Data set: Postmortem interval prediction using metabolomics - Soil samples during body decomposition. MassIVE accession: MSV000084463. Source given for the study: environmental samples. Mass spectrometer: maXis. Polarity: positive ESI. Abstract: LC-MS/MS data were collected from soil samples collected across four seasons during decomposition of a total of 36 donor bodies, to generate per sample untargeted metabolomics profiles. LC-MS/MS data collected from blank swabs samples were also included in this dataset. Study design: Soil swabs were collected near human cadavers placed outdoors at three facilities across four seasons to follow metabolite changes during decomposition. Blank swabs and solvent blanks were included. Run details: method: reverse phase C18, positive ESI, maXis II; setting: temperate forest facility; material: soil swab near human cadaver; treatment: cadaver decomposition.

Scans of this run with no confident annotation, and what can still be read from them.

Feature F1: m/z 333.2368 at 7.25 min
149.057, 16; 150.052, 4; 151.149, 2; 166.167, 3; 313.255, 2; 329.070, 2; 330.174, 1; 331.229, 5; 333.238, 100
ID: Best ion formula, uncertain: C19H34NaO3+. Another ion of the same compound would help confirm this.

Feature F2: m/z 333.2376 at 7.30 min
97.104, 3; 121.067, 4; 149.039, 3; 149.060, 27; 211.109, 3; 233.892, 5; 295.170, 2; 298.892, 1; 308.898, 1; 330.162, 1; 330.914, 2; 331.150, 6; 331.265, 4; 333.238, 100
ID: Best ion formula, uncertain: C21H33O3+. This scan alone may not settle the call.

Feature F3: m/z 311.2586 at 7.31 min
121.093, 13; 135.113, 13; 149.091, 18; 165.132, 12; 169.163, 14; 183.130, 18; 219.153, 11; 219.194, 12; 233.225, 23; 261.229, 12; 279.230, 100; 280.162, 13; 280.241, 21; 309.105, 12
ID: Best ion formula, uncertain: C19H35O3+.
Possible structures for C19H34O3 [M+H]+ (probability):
- 3-oxo-2-pentylcyclopentane-1-octanoic acid methyl ester, CCCCCC1C(=O)CCC1CCCCCCCC(=O)OC: 20%
- methyl 7-(2-hexyl-5-oxocyclopentyl)heptanoate, CCCCCCC1CCC(=O)C1CCCCCCC(=O)OC: 6%
- something else: 74%

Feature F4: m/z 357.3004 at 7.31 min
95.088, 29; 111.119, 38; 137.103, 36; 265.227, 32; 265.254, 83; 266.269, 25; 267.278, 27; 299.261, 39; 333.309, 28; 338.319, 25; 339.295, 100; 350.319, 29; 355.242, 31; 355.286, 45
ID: Best ion formula, uncertain: C21H41O4+. Some main peaks are unassigned, so the spectrum may be mixed.

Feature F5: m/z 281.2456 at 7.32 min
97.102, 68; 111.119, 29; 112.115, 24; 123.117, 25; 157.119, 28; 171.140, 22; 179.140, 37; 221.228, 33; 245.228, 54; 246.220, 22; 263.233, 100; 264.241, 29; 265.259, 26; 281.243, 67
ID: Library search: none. No confident formula. Mass differences fit C2H4O2 to 221.228. By mass alone: 97.102 C7H13+.

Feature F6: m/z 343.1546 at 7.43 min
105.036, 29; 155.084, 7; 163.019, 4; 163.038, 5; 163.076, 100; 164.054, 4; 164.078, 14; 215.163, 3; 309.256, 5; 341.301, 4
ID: [M+H]+ of C20H22O5; probably Di(propylene glycol) dibenzoate, CC(COCC(C)OC(=O)c1ccccc1)OC(=O)c1ccccc1 or a near isomer. Likely class: Benzene and substituted derivatives. This scan alone may not settle the call.
Possible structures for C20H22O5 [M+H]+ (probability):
- Di(propylene glycol) dibenzoate, CC(COCC(C)OC(=O)c1ccccc1)OC(=O)c1ccccc1: 39%
- 2-(2-benzoyloxypropoxy)propyl benzoate, CC(COC(=O)c1ccccc1)OCC(C)OC(=O)c1ccccc1: 9%
- 3-(3-benzoyloxypropoxy)propyl benzoate, O=C(OCCCOCCCOC(=O)c1ccccc1)c1ccccc1: 8%
- 2-(1-benzoyloxypropan-2-yloxy)propyl benzoate, CC(COC(=O)c1ccccc1)OC(C)COC(=O)c1ccccc1: 7%
- something else: 37%

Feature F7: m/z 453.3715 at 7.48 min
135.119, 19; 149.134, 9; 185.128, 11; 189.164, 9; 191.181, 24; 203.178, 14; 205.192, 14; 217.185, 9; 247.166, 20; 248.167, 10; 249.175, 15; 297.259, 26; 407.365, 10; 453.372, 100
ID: Composition C31H49O2+; not identified further.

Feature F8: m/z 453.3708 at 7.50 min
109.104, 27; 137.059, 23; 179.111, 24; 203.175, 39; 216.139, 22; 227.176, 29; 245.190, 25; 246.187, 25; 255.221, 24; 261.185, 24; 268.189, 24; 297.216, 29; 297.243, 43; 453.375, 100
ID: Best ion formula, uncertain: C31H49O2+. This scan alone may not settle the call. Some main peaks are unassigned, so the spectrum may be mixed.

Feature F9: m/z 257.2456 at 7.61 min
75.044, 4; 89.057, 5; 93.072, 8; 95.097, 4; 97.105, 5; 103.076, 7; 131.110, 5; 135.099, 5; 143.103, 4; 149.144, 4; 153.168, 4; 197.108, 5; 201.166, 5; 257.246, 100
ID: Best ion formula, uncertain: C16H33O2+. Possibly formed in the source.

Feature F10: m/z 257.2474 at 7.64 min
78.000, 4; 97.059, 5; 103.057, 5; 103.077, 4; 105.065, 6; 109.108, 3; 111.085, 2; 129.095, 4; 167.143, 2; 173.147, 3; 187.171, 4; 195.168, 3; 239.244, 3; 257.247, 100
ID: Best ion formula, uncertain: C16H33O2+. This scan alone may not settle the call.

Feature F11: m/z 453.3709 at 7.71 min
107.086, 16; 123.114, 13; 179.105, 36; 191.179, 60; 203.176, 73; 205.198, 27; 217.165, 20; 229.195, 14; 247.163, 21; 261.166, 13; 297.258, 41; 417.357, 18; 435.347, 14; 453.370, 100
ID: Best ion formula, uncertain: C31H49O2+.

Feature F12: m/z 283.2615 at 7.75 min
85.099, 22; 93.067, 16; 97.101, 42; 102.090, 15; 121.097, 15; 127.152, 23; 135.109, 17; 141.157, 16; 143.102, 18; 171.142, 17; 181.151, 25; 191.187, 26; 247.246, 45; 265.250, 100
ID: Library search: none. No confident formula. Mass differences fit H2O to 265.250. By mass alone: 97.101 C7H13+, 85.099 C6H13+.

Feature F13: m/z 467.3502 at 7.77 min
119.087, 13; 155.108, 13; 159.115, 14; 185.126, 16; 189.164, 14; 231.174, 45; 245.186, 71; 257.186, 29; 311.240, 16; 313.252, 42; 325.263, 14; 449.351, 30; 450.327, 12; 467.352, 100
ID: Best ion formula, uncertain: C31H47O3+. Another ion of the same compound would help confirm this.

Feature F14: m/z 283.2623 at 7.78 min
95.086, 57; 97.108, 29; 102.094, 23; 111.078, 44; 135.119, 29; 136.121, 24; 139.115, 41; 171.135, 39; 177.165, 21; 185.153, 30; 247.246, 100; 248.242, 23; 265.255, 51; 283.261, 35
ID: Composition C18H35O2+; not identified further. Some main peaks are unassigned, so the spectrum may be mixed.

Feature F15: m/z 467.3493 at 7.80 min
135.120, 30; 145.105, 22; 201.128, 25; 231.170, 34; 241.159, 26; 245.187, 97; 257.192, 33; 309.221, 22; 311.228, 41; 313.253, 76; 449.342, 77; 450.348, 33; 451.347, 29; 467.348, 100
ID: Best ion formula, uncertain: C31H47O3+. Some main peaks are unassigned, so the spectrum may be mixed.

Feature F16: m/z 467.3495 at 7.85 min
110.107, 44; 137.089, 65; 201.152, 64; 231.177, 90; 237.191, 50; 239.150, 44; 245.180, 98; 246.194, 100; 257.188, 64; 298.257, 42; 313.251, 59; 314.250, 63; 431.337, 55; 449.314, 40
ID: Best ion formula, uncertain: C29H48NaO3+. Another ion of the same compound would help confirm this. Some main peaks are unassigned, so the spectrum may be mixed.

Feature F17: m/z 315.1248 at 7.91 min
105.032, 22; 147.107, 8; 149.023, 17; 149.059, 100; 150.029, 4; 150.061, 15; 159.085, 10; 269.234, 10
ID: Likely Diethylene glycol dibenzoate, O=C(OCCOCCOC(=O)c1ccccc1)c1ccccc1 (C18H18O5, [M+H]+).
Possible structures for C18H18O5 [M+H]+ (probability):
- Diethylene glycol dibenzoate, O=C(OCCOCCOC(=O)c1ccccc1)c1ccccc1: 87%
- something else: 13%

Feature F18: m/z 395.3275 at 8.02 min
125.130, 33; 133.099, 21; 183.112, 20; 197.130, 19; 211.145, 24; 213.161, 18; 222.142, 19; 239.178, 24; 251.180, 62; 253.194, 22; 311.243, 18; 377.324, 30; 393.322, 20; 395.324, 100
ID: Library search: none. No confident formula.

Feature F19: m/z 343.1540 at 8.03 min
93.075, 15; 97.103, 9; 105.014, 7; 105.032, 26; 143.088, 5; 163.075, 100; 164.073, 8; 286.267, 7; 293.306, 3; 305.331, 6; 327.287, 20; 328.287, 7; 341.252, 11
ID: Tentatively Di(propylene glycol) dibenzoate, CC(COCC(C)OC(=O)c1ccccc1)OC(=O)c1ccccc1 (C20H22O5, [M+H]+). This scan alone may not settle the call.
Possible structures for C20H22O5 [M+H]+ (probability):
- Di(propylene glycol) dibenzoate, CC(COCC(C)OC(=O)c1ccccc1)OC(=O)c1ccccc1: 63%
- 2-(2-benzoyloxypropoxy)propyl benzoate, CC(COC(=O)c1ccccc1)OCC(C)OC(=O)c1ccccc1: 9%
- 3-(3-benzoyloxypropoxy)propyl benzoate, O=C(OCCCOCCCOC(=O)c1ccccc1)c1ccccc1: 8%
- 3-(2-benzoyloxypropoxy)propyl benzoate, CC(COCCCOC(=O)c1ccccc1)OC(=O)c1ccccc1: 3%
- something else: 17%

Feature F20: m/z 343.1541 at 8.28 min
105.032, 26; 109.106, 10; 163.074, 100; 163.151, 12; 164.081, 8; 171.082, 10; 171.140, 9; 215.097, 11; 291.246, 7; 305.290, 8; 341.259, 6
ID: Likely Di(propylene glycol) dibenzoate, CC(COCC(C)OC(=O)c1ccccc1)OC(=O)c1ccccc1 (C20H22O5, [M+H]+).
Possible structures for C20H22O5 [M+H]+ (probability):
- Di(propylene glycol) dibenzoate, CC(COCC(C)OC(=O)c1ccccc1)OC(=O)c1ccccc1: 73%
- 3-(3-benzoyloxypropoxy)propyl benzoate, O=C(OCCCOCCCOC(=O)c1ccccc1)c1ccccc1: 8%
- 2-(2-benzoyloxypropoxy)propyl benzoate, CC(COC(=O)c1ccccc1)OCC(C)OC(=O)c1ccccc1: 6%
- something else: 13%

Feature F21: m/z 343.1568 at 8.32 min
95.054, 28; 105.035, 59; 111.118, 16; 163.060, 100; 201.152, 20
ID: Tentatively Di(propylene glycol) dibenzoate, CC(COCC(C)OC(=O)c1ccccc1)OC(=O)c1ccccc1 (C20H22O5, [M+H]+). This scan alone may not settle the call.
Possible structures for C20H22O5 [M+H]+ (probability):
- Di(propylene glycol) dibenzoate, CC(COCC(C)OC(=O)c1ccccc1)OC(=O)c1ccccc1: 50%
- 2-(2-benzoyloxypropoxy)propyl benzoate, CC(COC(=O)c1ccccc1)OCC(C)OC(=O)c1ccccc1: 9%
- 3-(3-benzoyloxypropoxy)propyl benzoate, O=C(OCCCOCCCOC(=O)c1ccccc1)c1ccccc1: 8%
- 2-(1-benzoyloxypropan-2-yloxy)propyl benzoate, CC(COC(=O)c1ccccc1)OC(C)COC(=O)c1ccccc1: 7%
- something else: 26%

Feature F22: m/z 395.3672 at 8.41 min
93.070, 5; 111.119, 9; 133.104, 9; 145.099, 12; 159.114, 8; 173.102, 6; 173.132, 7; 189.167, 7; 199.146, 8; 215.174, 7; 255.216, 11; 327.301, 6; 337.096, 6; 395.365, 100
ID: Best ion formula, uncertain: C29H47+. This scan alone may not settle the call.

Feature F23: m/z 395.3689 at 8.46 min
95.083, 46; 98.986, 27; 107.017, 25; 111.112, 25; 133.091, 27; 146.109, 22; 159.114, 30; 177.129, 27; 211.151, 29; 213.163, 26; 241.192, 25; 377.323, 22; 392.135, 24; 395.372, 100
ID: Best ion formula, uncertain: C29H47+. This scan alone may not settle the call. Some main peaks are unassigned, so the spectrum may be mixed.

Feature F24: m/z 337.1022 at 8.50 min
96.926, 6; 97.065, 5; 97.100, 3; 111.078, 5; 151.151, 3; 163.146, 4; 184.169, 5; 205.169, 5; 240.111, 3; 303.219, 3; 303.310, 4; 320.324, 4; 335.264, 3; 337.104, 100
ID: Best ion formula, uncertain: C18H18NaO5+. Another ion of the same compound would help confirm this.

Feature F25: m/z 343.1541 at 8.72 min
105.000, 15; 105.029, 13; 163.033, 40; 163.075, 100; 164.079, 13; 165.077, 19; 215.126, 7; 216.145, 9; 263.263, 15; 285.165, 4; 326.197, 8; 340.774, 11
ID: Composition C20H23O5+; not identified further. This scan alone may not settle the call.

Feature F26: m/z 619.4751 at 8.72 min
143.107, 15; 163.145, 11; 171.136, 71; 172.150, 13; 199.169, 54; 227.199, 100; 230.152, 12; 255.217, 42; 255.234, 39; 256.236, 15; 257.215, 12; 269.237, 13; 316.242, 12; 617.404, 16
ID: Best ion formula, uncertain: C34H67O9+. Another ion of the same compound would help confirm this.

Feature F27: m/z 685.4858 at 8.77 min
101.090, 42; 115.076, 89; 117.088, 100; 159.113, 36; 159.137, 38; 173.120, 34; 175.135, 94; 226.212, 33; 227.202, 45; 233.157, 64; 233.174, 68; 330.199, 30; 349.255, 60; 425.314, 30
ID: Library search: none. No confident formula.

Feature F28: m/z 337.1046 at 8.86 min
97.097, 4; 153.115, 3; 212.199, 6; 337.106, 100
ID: Composition C18H18NaO5+; not identified further. Another ion of the same compound would help confirm this.

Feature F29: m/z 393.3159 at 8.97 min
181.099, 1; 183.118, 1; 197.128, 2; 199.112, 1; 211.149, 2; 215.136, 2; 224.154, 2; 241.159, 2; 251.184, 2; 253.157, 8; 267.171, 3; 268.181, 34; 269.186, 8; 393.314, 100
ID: Ion C28H41O+, likely [M+H]+ of C28H40O; structure open. This scan alone may not settle the call.
Possible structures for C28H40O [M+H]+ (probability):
- Ergosta-4,6,8(14),22-tetraen-3-one, CC(C)C(C)C=CC(C)C1CCC2=C3C=CC4=CC(=O)CCC4(C)C3CCC21C: 33%
- CC(C)C(C)C=CC(C)C1CCC2=C3CCC4=CC(=O)C=CC4(C)C3CCC21C: 3%
- something else: 64%
